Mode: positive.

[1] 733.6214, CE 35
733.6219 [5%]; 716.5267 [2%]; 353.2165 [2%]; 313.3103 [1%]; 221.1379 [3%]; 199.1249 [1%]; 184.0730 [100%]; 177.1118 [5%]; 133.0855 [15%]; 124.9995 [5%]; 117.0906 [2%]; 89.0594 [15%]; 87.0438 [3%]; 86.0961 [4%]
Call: Likely formula C41H85N2O6P ([M+H]+, ion C41H86N2O6P+). (p = 0.87) The spectrum may be mixed. Retention time: 465 s.
Peak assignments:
  86.0961 C5H12N+
  124.9995 C2H6O4P+
  184.0730 C5H15NO4P+
  733.6219 precursor

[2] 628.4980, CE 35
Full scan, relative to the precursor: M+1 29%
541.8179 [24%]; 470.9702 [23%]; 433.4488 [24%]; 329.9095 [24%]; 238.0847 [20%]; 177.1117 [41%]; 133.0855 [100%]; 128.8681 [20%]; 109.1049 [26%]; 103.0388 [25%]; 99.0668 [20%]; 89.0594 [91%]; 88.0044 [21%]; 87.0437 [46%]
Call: Ion formula probably C32H70NO10+. (p = 0.71). Retention time: 466 s.
Peak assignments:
  87.0437 C4H7O2+
  89.0594 C4H9O2+
  103.0388 C4H7O3+
  177.1117 C8H17O4+

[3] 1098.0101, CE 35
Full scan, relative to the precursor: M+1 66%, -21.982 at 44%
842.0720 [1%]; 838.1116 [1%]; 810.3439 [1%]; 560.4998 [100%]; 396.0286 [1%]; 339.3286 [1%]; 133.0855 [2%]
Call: Ion formula C68H134N2NaO6+; adduct and structure open. This ion alone may not settle the call. Some main peaks are unassigned, so the spectrum may be mixed. Retention time: 467 s.

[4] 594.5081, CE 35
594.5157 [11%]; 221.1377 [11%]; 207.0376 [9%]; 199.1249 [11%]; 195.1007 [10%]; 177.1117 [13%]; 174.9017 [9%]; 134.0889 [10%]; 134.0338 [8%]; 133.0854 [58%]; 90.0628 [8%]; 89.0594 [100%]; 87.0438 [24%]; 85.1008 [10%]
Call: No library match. Formula: undetermined. Small ions: 89.0594 C4H9O2+, 87.0438 C4H7O2+, 85.1008 C6H13+. Commonly read as 89.0594 (polyethylene glycol unit), though other structures fit. The spectrum may be mixed. Retention time: 468 s.

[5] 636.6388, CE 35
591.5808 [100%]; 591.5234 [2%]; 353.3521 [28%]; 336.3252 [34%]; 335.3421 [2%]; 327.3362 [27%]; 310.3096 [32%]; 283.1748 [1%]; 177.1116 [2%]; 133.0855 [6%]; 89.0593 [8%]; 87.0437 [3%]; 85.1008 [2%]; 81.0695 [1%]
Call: Ion formula probably C40H82N3O2+. (p = 0.61) The spectrum may be mixed. Retention time: 468 s.
Ranked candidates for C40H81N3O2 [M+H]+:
  N-[2-[2-(octadecanoylamino)ethylamino]ethyl]octadecanamide, CCCCCCCCCCCCCCCCCC(=O)NCCNCCNC(=O)CCCCCCCCCCCCCCCCC: 26%
  not listed: 74%
Peak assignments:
  310.3096 C20H40NO+
  327.3362 C20H43N2O+
  336.3252 C22H42NO+
  353.3521 C22H45N2O+
  591.5808 C38H75N2O2+

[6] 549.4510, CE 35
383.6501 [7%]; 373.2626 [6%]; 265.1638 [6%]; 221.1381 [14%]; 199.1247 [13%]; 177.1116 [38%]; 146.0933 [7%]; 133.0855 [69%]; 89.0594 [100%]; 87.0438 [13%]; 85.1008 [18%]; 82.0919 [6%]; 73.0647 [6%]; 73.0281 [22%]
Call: Ion formula probably C34H61O5+. This ion alone may not settle the call. (p = 0.69) The spectrum may be mixed. Retention time: 468 s.
Peak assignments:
  73.0281 C3H5O2+
  73.0647 C4H9O+
  85.1008 C6H13+
  87.0438 C4H7O2+

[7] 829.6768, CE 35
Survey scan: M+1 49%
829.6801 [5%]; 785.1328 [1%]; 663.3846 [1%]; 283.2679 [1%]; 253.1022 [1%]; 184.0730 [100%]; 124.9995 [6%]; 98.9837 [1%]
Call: Likely formula C47H93N2O7P ([M+H]+, ion C47H94N2O7P+). (p = 0.72). Retention time: 468 s.
Peak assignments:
  124.9995 C2H6O4P+
  184.0730 C5H15NO4P+
  829.6801 precursor

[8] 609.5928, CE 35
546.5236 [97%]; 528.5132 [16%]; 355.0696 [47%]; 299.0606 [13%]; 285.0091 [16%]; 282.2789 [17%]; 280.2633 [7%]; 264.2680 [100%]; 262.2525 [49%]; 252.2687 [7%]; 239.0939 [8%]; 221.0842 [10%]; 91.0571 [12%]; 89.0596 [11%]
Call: Tentatively the lipid Cer 38:2;O2 (C38H73NO3, [M+NH4]+). (p = 0.57) The spectrum may be mixed. Retention time: 469 s.
Peak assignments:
  252.2687 C17H34N+
  262.2525 C18H32N+
  264.2680 C18H34N+
  280.2633 C18H34NO+
  282.2789 C18H36NO+
  528.5132 C36H66NO+
  546.5236 C36H68NO2+

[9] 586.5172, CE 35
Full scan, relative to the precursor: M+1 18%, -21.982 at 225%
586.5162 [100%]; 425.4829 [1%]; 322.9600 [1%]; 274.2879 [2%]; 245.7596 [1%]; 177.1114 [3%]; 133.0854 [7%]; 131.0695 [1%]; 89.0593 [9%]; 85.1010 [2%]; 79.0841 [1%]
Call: Likely the lipid Cer 36:2;O2 (C36H69NO3, [M+Na]+). This ion alone may not settle the call. (p = 0.87). Retention time: 470 s.
Peak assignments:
  85.1010 C6H13+
  131.0695 C6H11O3+
  586.5162 precursor

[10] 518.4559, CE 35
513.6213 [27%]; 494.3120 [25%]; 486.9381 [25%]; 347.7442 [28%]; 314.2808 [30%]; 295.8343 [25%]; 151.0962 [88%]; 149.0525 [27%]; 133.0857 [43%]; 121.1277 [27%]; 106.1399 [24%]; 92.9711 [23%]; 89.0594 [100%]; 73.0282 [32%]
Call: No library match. Formula: undetermined. Small ions: 151.0962 C6H15O4+, 89.0594 C4H9O2+, 73.0282 C3H5O2+. Commonly read as 89.0594 (polyethylene glycol unit), though other structures fit. The spectrum may be mixed. Retention time: 471 s.

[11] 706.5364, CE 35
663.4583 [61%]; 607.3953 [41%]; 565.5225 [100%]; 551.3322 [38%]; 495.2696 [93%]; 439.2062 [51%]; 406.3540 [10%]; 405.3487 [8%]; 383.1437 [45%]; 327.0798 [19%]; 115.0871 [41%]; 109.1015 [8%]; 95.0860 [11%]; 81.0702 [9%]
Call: Ion formula C38H77NO8P+; adduct and structure open. The spectrum may be mixed. Retention time: 472 s.

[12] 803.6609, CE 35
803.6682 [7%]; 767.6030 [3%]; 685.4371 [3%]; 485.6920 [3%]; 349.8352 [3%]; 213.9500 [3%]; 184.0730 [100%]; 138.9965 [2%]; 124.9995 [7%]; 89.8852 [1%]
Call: Likely formula C45H91N2O7P ([M+H]+, ion C45H92N2O7P+). (p = 0.80). Retention time: 473 s.
Peak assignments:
  124.9995 C2H6O4P+
  184.0730 C5H15NO4P+
  803.6682 precursor

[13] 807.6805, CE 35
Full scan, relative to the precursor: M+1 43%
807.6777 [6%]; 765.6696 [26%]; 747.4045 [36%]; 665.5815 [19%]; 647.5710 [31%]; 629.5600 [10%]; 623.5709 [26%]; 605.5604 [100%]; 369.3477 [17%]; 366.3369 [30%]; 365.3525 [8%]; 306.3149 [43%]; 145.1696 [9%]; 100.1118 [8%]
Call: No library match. Formula: undetermined. Neutral losses: C2H2O to 765.6696. Small ions: 145.1696 C8H21N2+, 100.1118 C6H14N+. Retention time: 473 s.

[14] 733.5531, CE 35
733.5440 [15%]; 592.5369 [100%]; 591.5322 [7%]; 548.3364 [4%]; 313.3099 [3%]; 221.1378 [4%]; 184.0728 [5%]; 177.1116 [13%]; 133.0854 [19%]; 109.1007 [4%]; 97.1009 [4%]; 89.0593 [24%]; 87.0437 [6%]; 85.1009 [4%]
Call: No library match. Formula: undetermined. Small ions: 89.0593 C4H9O2+, 87.0437 C4H7O2+. Commonly read as 89.0593 (polyethylene glycol unit), though other structures fit. The spectrum may be mixed. Retention time: 474 s.

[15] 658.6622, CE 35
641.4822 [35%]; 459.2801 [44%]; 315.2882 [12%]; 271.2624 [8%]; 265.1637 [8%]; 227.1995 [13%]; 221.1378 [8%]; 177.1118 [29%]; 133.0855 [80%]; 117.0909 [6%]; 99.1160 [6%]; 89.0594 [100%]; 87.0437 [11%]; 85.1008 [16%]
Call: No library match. Formula: undetermined. Small ions: 117.0909 C6H13O2+, 99.1160 C7H15+, 89.0594 C4H9O2+, 87.0437 C4H7O2+, 85.1008 C6H13+. Commonly read as 89.0594 (polyethylene glycol unit), though other structures fit. The spectrum may be mixed. Retention time: 475 s.

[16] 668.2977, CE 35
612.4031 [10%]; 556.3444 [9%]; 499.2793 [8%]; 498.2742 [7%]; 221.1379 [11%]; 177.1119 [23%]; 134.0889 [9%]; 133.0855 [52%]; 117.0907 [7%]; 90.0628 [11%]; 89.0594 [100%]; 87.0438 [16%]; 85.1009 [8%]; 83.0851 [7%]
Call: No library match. Formula: undetermined. Small ions: 117.0907 C6H13O2+, 89.0594 C4H9O2+, 87.0438 C4H7O2+, 85.1009 C6H13+, 83.0851 C6H11+. Commonly read as 89.0594 (polyethylene glycol unit), though other structures fit. The spectrum may be mixed. Retention time: 475 s.

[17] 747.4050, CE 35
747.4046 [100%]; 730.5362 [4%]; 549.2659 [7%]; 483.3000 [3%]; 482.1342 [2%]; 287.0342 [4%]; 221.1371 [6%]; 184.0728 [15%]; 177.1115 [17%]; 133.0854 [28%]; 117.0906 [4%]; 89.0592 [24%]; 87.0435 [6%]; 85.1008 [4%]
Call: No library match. Formula: undetermined. Small ions: 117.0906 C6H13O2+, 89.0592 C4H9O2+, 87.0435 C4H7O2+, 85.1008 C6H13+. Commonly read as 89.0592 (polyethylene glycol unit), though other structures fit. The spectrum may be mixed. Retention time: 475 s.

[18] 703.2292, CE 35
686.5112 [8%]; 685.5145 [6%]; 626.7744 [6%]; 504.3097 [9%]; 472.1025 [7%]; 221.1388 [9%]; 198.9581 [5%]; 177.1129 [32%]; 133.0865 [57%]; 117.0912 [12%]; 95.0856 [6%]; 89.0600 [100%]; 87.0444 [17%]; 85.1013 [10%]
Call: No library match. Formula: undetermined. Small ions: 117.0912 C6H13O2+, 95.0856 C7H11+, 89.0600 C4H9O2+, 87.0444 C4H7O2+, 85.1013 C6H13+. Commonly read as 89.0600 (polyethylene glycol unit), though other structures fit. Retention time: 475 s.

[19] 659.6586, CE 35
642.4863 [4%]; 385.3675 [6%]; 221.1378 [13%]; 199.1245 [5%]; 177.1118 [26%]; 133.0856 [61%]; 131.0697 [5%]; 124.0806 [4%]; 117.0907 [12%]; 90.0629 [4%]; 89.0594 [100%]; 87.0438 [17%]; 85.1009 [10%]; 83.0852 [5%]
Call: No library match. Formula: undetermined. Small ions: 117.0907 C6H13O2+, 89.0594 C4H9O2+, 87.0438 C4H7O2+, 85.1009 C6H13+. Commonly read as 89.0594 (polyethylene glycol unit), though other structures fit. The spectrum may be mixed. Retention time: 475 s.

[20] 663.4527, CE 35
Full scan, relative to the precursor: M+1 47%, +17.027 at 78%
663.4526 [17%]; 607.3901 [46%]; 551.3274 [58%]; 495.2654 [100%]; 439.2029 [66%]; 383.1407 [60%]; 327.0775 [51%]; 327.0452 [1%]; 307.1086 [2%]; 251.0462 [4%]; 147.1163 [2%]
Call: [M+H]+ of C42H63O4P; probably Tris(2,4-di-tert-butylphenyl)phosphate, CC(C)(C)c1ccc(OP(=O)(Oc2ccc(C(C)(C)C)cc2C(C)(C)C)Oc2ccc(C(C)(C)C)cc2C(C)(C)C)c(C(C)(C)C)c1 or a near isomer. (p = 0.79). Retention time: 476 s.
Ranked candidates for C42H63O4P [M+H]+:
  Tris(2,4-di-tert-butylphenyl)phosphate, CC(C)(C)c1ccc(OP(=O)(Oc2ccc(C(C)(C)C)cc2C(C)(C)C)Oc2ccc(C(C)(C)C)cc2C(C)(C)C)c(C(C)(C)C)c1: 31%
  tris(3,5-ditert-butylphenyl) phosphate, CC(C)(C)c1cc(OP(=O)(Oc2cc(C(C)(C)C)cc(C(C)(C)C)c2)Oc2cc(C(C)(C)C)cc(C(C)(C)C)c2)cc(C(C)(C)C)c1: 5%
  tris[2-(2,4,4-trimethylpentan-2-yl)phenyl] phosphate, CC(C)(C)CC(C)(C)c1ccccc1OP(=O)(Oc1ccccc1C(C)(C)CC(C)(C)C)Oc1ccccc1C(C)(C)CC(C)(C)C: 5%
  not listed: 59%
Peak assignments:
  251.0462 C12H12O4P+
  327.0775 C18H16O4P+
  383.1407 C22H24O4P+
  439.2029 C26H32O4P+
  495.2654 C30H40O4P+
  551.3274 C34H48O4P+
  607.3901 C38H56O4P+
  663.4526 precursor

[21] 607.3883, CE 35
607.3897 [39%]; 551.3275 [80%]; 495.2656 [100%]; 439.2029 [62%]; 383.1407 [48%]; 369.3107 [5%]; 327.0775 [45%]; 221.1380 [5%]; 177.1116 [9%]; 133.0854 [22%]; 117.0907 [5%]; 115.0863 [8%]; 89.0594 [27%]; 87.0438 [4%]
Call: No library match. Formula: undetermined. Small ions: 117.0907 C6H13O2+, 115.0863 C5H11N2O+, 89.0594 C4H9O2+. Commonly read as 89.0594 (polyethylene glycol unit), though other structures fit. The spectrum may be mixed. Retention time: 476 s.

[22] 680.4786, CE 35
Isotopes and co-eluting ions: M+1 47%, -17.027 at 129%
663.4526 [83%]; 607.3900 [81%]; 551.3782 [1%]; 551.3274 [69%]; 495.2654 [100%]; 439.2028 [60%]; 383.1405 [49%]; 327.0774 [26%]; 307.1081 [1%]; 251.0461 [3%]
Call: [M+NH4]+ of C42H63O4P, probably Tris(2,4-di-tert-butylphenyl)phosphate, CC(C)(C)c1ccc(OP(=O)(Oc2ccc(C(C)(C)C)cc2C(C)(C)C)Oc2ccc(C(C)(C)C)cc2C(C)(C)C)c(C(C)(C)C)c1. (p = 0.71). Retention time: 476 s.
Ranked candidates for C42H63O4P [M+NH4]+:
  Tris(2,4-di-tert-butylphenyl)phosphate, CC(C)(C)c1ccc(OP(=O)(Oc2ccc(C(C)(C)C)cc2C(C)(C)C)Oc2ccc(C(C)(C)C)cc2C(C)(C)C)c(C(C)(C)C)c1: 71%
  tris(3,5-ditert-butylphenyl) phosphate, CC(C)(C)c1cc(OP(=O)(Oc2cc(C(C)(C)C)cc(C(C)(C)C)c2)Oc2cc(C(C)(C)C)cc(C(C)(C)C)c2)cc(C(C)(C)C)c1: 4%
  not listed: 25%
Peak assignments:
  327.0774 C18H16O4P+
  383.1405 C22H24O4P+
  439.2028 C26H32O4P+
  495.2654 C30H40O4P+
  551.3274 C34H48O4P+
  607.3900 C38H56O4P+
  663.4526 C42H64O4P+

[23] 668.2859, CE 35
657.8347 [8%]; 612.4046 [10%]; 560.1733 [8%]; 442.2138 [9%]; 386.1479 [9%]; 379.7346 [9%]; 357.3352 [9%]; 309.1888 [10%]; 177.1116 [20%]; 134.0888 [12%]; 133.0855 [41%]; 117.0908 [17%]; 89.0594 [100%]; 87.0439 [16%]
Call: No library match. Formula: undetermined. Small ions: 117.0908 C6H13O2+, 89.0594 C4H9O2+, 87.0439 C4H7O2+. Commonly read as 89.0594 (polyethylene glycol unit), though other structures fit. Retention time: 476 s.

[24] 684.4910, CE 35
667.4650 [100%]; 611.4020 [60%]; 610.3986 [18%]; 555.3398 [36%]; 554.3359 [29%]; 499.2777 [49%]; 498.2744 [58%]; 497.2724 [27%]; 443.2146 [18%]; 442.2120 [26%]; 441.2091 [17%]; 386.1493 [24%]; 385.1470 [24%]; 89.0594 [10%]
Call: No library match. Formula: undetermined. Neutral losses: NH3 to 667.4650. Small ions: 89.0594 C4H9O2+. Retention time: 476 s.

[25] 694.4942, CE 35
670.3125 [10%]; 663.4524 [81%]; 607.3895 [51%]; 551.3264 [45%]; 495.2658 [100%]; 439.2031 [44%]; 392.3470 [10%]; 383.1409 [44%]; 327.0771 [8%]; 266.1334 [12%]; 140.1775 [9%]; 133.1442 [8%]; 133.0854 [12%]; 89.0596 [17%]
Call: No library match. Formula: undetermined. Neutral losses: CH5N to 663.4524. Small ions: 133.1442 C5H17N4+, 89.0596 C4H9O2+. Commonly read as 89.0596 (polyethylene glycol unit), though other structures fit. Retention time: 479 s.

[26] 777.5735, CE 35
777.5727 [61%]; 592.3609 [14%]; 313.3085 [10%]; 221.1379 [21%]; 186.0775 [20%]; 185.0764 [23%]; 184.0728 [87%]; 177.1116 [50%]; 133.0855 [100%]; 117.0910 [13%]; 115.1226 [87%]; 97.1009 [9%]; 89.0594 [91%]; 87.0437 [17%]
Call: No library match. Formula: undetermined. Small ions: 117.0910 C6H13O2+, 115.1226 C6H15N2+, 97.1009 C7H13+, 89.0594 C4H9O2+, 87.0437 C4H7O2+. Commonly read as 89.0594 (polyethylene glycol unit), though other structures fit. The spectrum may be mixed. Retention time: 480 s.

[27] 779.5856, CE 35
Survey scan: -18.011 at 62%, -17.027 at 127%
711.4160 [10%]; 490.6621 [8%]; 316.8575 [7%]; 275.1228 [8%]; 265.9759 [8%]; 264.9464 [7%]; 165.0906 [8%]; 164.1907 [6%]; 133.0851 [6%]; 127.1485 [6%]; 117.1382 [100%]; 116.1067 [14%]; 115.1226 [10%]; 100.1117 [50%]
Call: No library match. Formula: undetermined. Small ions: 117.1382 C6H17N2+, 116.1067 C6H14NO+, 115.1226 C6H15N2+, 100.1117 C6H14N+. Retention time: 480 s.

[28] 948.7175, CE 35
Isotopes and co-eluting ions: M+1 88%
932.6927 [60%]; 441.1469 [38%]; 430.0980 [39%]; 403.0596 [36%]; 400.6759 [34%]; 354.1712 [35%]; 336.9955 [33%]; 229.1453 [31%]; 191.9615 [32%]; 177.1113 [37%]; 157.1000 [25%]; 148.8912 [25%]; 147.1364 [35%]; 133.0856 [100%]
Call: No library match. Formula: undetermined. Retention time: 481 s.

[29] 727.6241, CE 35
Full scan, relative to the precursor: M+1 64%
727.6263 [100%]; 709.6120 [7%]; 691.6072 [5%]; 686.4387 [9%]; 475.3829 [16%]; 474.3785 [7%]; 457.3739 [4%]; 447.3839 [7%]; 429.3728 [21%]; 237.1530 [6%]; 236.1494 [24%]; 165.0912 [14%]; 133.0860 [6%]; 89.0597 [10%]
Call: Ion formula probably C43H84NO7+. Retention time: 482 s.

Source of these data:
Species: Homo sapiens
Mass spectrometer: Obitrap ID-X Tribrid
Material: tibial bone
Time: 219 days post-mortem
Decomposition stage: Skeletonised
Clinical group: deceased body donor
Method: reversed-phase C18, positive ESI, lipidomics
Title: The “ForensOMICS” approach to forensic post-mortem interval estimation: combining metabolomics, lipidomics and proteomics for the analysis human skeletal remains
